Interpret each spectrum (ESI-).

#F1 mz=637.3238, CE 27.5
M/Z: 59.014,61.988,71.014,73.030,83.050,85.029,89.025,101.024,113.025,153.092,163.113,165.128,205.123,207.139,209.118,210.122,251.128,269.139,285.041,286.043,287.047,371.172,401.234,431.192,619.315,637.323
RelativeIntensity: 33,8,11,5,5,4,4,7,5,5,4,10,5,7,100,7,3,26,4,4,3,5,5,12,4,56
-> Formula candidates: C33H49O12-, score 0.75; C34H45N4O8-, score 0.18. The first would be C33H50O12 as [M-H]-. If C33H49O12-: fragments: 619.315 C33H47O11-, 431.192 C20H31O10-, 401.234 C24H33O5-, 371.172 C18H27O8-, 285.041 C15H9O6-, 269.139 C14H21O5-, 209.118 C12H17O3-, 207.139 C13H19O2-, 205.123 C13H17O2-, 165.128 C11H17O-, 153.092 C9H13O2-, 113.025 C5H5O3-, 101.024 C4H5O3-, 89.025 C3H5O3-, 85.029 C4H5O2-, 83.050 C5H7O-, 73.030 C3H5O2-, 71.014 C3H3O2-, 59.014 C2H3O2-.

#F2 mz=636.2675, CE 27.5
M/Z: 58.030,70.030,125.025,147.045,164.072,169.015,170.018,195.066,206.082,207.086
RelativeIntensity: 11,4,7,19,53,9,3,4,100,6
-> Small ions: 125.025 C6H5O3-, 58.030 C2H4NO-.

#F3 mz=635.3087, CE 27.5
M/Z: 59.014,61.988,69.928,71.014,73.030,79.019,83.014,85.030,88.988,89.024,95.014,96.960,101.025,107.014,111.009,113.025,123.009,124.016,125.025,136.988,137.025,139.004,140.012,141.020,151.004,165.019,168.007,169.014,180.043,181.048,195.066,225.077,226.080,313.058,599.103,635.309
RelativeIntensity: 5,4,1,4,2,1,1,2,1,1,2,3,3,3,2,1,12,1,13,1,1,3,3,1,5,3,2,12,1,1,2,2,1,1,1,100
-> Small ions: 141.020 C6H5O4-, 125.025 C6H5O3-, 113.025 C5H5O3-, 111.009 C5H3O3-, 101.025 C4H5O3-, 95.014 C5H3O2-, 89.024 C3H5O3-, 85.030 C4H5O2-, 83.014 C4H3O2-, 79.019 C5H3O-, 73.030 C3H5O2-, 71.014 C3H3O2-, 59.014 C2H3O2-. Formula candidates: C30H51O12S-, score 0.15.

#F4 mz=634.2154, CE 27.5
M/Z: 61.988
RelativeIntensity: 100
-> Formula candidates: C30H36NO14-, score 0.15.

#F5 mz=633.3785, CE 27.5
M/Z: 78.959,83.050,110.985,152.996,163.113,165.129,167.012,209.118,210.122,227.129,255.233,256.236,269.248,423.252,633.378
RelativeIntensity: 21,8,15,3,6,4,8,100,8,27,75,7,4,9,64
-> Small ions: 163.113 C11H15O-, 83.050 C5H7O-.

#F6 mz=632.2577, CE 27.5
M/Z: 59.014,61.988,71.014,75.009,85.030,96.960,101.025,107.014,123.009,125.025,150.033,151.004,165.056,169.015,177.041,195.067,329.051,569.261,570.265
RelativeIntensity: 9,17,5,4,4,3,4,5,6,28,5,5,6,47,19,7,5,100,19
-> Small ions: 125.025 C6H5O3-, 71.014 C3H3O2-, 59.014 C2H3O2-.

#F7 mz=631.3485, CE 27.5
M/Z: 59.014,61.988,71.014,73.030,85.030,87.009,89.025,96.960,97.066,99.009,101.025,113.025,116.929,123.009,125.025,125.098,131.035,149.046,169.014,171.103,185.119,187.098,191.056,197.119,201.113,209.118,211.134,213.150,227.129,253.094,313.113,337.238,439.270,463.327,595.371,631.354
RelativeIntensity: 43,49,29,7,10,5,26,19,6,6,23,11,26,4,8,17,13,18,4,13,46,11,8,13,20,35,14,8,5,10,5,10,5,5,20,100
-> Small ions: 171.103 C9H15O3-, 149.046 C5H9O5-, 131.035 C5H7O4-, 125.098 C8H13O-, 125.025 C6H5O3-, 113.025 C5H5O3-, 101.025 C4H5O3-, 99.009 C4H3O3-, 97.066 C6H9O-, 89.025 C3H5O3-, 87.009 C3H3O3-, 85.030 C4H5O2-, 73.030 C3H5O2-, 71.014 C3H3O2-, 59.014 C2H3O2-. Possible markers: 113.025 (hexuronic acid or hexose fragment), 89.025 (lactate).

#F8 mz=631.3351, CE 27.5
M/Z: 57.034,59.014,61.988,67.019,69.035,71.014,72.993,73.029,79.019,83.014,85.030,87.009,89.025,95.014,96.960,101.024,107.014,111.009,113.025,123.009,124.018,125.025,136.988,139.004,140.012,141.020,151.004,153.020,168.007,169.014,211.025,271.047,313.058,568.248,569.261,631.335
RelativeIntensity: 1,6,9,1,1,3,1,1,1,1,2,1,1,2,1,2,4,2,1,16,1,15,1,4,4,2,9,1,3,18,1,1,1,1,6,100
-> Formula candidates: C30H52N2O10P-, score 0.58. If C30H52N2O10P-: peaks explained: 211.025 C9H7O6-, 169.014 C7H5O5-, 168.007 C3H7NO5P-, 153.020 C7H5O4-, 141.020 C6H5O4-, 140.012 C2H7NO4P-, 125.025 C6H5O3-, 124.018 C2H7NO3P-, 113.025 C5H5O3-, 111.009 C5H3O3-, 101.024 C4H5O3-, 95.014 C5H3O2-, 89.025 C3H5O3-, 85.030 C4H5O2-, 83.014 C4H3O2-, 79.019 C5H3O-, 73.029 C3H5O2-, 72.993 C2HO3-, 71.014 C3H3O2-, 67.019 C4H3O-, 59.014 C2H3O2-.

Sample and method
Organism listed for the study: Quercus aliena var. acutiserrata
Acquired on: Q Exactive
Data set: Reference metabolome of Quercus aliena var. acutiserrata, several tissues, redundant spectra removed
